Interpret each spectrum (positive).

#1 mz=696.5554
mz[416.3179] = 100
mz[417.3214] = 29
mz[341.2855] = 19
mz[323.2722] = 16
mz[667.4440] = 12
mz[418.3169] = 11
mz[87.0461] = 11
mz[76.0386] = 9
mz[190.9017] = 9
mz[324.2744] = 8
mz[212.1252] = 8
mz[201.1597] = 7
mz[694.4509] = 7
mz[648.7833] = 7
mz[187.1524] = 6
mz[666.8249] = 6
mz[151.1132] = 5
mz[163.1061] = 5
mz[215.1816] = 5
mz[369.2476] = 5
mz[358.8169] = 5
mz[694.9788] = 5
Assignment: Tentative composition C44H74NO5+. This scan alone may not settle the call. RT 588 s.

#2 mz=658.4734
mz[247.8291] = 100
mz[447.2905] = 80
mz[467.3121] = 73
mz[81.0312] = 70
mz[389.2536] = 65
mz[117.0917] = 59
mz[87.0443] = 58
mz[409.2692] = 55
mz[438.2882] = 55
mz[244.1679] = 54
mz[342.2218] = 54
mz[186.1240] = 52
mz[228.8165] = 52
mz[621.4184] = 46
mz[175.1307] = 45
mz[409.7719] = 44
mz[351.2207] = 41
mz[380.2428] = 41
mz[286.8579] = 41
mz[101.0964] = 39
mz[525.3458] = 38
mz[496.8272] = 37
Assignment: Fragments with one fitting formula: 101.0964 C6H13O+, 87.0443 C4H7O2+. RT 601 s.

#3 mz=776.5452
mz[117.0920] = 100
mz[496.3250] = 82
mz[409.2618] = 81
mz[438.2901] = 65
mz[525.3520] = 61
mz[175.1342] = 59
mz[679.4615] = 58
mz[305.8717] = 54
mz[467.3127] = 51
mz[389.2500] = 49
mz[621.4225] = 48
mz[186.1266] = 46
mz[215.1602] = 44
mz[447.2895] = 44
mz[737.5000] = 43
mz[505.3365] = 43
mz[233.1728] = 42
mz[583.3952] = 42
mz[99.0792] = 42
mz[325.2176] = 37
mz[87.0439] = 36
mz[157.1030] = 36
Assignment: Fragments with one fitting formula: 87.0439 C4H7O2+. RT 589 s.

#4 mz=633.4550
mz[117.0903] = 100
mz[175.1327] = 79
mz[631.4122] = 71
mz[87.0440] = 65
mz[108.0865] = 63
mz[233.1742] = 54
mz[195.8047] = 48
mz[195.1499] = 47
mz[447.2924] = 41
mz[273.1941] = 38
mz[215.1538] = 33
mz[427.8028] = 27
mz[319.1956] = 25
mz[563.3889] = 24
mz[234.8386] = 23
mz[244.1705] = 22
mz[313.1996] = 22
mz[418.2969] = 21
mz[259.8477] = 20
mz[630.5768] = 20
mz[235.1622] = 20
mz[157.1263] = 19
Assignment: Fragments with one fitting formula: 87.0440 C4H7O2+. RT 587 s.

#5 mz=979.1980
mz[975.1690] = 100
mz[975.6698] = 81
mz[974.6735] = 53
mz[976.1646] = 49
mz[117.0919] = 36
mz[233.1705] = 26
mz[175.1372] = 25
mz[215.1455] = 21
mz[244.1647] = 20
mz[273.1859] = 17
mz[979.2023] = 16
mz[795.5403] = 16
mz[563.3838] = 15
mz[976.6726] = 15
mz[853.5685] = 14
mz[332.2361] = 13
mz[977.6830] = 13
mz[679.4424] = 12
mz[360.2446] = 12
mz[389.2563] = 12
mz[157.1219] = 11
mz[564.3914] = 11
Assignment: Fragments with one fitting formula: 157.1219 C9H17O2+. RT 597 s.

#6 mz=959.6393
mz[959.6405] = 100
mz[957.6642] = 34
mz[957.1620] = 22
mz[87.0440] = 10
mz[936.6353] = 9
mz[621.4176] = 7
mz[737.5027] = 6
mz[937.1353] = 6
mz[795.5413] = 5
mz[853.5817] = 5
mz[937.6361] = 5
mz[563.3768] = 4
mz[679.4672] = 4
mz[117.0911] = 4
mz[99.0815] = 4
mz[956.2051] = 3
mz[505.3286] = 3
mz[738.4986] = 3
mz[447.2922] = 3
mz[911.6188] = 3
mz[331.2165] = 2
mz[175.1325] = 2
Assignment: Fragments with one fitting formula: 117.0911 C6H13O2+, 87.0440 C4H7O2+. RT 591 s.

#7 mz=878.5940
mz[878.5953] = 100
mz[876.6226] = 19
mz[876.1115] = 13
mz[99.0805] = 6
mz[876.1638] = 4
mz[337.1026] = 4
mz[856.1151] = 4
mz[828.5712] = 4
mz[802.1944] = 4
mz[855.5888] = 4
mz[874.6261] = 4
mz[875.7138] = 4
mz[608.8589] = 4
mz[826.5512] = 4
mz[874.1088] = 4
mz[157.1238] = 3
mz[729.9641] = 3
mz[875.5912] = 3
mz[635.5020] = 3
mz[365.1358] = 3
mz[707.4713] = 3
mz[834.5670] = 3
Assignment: Fragments with one fitting formula: 99.0805 C6H11O+. RT 600 s.

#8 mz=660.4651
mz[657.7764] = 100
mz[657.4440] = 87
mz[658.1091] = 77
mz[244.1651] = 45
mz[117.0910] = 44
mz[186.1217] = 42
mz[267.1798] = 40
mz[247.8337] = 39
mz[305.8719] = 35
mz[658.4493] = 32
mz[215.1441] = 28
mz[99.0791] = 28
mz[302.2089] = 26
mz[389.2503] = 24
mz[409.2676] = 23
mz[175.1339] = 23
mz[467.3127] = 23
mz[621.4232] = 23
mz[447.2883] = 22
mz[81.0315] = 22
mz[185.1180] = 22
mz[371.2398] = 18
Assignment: Fragments with one fitting formula: 117.0910 C6H13O2+. RT 595 s.

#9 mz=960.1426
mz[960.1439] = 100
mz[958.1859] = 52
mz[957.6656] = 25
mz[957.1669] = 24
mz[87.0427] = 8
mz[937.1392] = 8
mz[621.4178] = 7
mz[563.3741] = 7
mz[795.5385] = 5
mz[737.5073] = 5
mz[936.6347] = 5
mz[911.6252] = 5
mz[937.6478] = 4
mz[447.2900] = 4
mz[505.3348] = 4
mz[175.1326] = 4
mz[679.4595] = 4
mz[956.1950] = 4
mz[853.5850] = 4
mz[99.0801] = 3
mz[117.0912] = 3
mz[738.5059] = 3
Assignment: Fragments with one fitting formula: 117.0912 C6H13O2+, 99.0801 C6H11O+. RT 590 s.

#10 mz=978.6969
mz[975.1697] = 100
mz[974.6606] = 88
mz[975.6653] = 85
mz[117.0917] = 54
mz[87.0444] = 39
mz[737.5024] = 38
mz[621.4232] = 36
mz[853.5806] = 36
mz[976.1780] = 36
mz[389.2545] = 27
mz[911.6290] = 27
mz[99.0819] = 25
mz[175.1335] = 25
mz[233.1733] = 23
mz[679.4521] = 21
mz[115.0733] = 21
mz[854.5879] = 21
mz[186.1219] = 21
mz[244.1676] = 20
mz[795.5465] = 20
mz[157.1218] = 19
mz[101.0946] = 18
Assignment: Fragments with one fitting formula: 157.1218 C9H17O2+, 87.0444 C4H7O2+. RT 598 s.

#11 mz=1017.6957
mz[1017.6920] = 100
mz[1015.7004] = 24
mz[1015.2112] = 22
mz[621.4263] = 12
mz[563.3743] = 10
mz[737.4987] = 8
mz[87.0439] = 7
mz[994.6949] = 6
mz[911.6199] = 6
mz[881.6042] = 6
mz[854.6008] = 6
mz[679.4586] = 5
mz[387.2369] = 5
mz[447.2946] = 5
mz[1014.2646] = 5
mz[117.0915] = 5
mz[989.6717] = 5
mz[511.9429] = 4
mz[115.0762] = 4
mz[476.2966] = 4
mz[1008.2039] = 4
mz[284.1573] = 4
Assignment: Fragments with one fitting formula: 117.0915 C6H13O2+, 87.0439 C4H7O2+. RT 610 s.

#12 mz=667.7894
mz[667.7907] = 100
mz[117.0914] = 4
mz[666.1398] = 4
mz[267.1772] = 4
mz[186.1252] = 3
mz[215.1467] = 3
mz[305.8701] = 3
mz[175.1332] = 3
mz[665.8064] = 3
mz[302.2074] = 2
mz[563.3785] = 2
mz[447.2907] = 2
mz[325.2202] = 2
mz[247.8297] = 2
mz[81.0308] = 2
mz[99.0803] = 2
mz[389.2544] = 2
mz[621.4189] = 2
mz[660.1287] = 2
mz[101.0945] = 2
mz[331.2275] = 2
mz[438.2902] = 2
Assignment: Likely inorganic or metal-containing ion. This scan alone may not settle the call. RT 598 s.

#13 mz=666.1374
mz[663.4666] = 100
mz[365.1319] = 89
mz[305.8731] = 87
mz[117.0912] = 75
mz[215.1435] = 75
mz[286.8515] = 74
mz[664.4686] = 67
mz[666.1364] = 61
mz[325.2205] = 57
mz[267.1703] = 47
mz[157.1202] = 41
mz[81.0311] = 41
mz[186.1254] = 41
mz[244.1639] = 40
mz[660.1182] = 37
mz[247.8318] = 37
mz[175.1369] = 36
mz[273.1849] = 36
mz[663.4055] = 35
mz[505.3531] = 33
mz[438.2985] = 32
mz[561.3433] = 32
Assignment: Likely inorganic or metal-containing ion. This scan alone may not settle the call. RT 593 s.

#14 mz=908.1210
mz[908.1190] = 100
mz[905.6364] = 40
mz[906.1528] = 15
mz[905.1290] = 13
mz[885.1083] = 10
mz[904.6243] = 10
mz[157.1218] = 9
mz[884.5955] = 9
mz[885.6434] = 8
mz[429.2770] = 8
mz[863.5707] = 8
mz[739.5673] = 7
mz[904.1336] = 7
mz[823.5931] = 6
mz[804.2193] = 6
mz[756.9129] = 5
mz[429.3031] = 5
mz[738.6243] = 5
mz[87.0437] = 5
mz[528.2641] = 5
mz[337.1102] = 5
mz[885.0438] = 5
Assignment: Fragments with one fitting formula: 157.1218 C9H17O2+, 87.0437 C4H7O2+. RT 611 s.

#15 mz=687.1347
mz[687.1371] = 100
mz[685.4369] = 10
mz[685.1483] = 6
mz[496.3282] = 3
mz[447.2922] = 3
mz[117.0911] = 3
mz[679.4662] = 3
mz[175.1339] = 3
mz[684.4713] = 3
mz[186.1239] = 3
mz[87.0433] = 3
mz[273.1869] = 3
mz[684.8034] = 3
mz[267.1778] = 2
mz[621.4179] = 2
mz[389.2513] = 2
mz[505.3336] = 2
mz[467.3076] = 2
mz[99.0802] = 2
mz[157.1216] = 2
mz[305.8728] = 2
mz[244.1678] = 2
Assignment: Fragments with one fitting formula: 117.0911 C6H13O2+, 99.0802 C6H11O+. RT 613 s.

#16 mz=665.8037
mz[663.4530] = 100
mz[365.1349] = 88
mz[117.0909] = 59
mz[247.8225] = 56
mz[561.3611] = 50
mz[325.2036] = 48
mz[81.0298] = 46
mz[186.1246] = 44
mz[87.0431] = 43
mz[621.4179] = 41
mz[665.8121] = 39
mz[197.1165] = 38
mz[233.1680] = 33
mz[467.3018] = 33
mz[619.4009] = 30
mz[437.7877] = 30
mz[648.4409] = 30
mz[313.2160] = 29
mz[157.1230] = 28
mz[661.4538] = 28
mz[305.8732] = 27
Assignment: Likely inorganic or metal-containing ion. This scan alone may not settle the call. RT 592 s.

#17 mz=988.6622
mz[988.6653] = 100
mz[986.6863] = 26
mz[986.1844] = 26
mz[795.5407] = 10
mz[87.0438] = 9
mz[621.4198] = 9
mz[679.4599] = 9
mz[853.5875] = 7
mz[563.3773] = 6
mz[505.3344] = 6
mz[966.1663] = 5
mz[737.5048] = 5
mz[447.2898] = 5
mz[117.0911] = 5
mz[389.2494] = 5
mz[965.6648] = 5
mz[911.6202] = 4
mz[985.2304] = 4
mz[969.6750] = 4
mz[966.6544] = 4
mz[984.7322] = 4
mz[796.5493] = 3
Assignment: Fragments with one fitting formula: 117.0911 C6H13O2+, 87.0438 C4H7O2+. RT 603 s.

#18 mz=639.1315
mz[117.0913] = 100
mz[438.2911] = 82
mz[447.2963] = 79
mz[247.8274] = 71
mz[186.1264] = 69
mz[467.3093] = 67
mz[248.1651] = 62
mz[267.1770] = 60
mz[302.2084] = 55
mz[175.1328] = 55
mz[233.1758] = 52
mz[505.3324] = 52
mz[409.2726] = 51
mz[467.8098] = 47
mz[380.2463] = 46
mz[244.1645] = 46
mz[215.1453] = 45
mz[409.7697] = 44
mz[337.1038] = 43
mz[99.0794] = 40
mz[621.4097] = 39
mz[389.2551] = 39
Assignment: Fragments with one fitting formula: 117.0913 C6H13O2+. RT 588 s.

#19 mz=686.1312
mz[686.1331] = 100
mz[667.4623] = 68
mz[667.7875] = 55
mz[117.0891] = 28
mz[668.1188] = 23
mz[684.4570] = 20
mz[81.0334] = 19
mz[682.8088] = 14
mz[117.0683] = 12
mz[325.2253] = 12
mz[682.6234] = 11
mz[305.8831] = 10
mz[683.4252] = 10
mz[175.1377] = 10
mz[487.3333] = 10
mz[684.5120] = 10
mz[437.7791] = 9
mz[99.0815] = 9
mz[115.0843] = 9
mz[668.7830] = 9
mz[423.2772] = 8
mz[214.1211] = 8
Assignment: Mass differences fit H2O to 668.1188. Fragments with one fitting formula: 81.0334 C5H5O+. RT 604 s.

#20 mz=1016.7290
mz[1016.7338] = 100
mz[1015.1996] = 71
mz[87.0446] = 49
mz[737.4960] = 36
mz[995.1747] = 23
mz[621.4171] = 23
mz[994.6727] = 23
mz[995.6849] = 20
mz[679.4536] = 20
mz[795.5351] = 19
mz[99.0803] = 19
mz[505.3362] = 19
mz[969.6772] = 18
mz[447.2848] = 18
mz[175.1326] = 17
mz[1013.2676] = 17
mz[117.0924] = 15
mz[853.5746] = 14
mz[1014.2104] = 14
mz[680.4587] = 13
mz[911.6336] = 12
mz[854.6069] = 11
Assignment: Fragments with one fitting formula: 99.0803 C6H11O+, 87.0446 C4H7O2+. RT 613 s.

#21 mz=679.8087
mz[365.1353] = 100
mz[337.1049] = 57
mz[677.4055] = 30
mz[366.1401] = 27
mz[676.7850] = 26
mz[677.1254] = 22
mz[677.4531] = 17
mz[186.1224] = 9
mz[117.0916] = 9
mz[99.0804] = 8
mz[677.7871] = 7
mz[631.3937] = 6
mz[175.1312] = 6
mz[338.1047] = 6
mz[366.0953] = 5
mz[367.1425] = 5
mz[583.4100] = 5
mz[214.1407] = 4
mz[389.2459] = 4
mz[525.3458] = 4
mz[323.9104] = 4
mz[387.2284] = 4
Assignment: Fragments with one fitting formula: 117.0916 C6H13O2+, 99.0804 C6H11O+. RT 608 s.

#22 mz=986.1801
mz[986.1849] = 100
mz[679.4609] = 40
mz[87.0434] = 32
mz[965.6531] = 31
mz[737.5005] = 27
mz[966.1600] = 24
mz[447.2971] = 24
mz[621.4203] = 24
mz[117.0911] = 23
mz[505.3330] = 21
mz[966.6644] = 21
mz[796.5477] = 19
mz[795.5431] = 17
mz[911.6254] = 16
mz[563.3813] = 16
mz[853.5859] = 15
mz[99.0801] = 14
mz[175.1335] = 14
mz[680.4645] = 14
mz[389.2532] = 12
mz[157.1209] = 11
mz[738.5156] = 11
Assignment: Fragments with one fitting formula: 117.0911 C6H13O2+, 99.0801 C6H11O+, 87.0434 C4H7O2+. RT 602 s.

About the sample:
Organism or sample type: Homo sapiens
Instrument: maXis
Preparation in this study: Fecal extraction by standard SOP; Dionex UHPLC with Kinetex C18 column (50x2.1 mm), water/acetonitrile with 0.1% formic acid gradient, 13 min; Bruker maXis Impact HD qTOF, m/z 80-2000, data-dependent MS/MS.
Sample: material: feces
Data set: Danone fermentation study
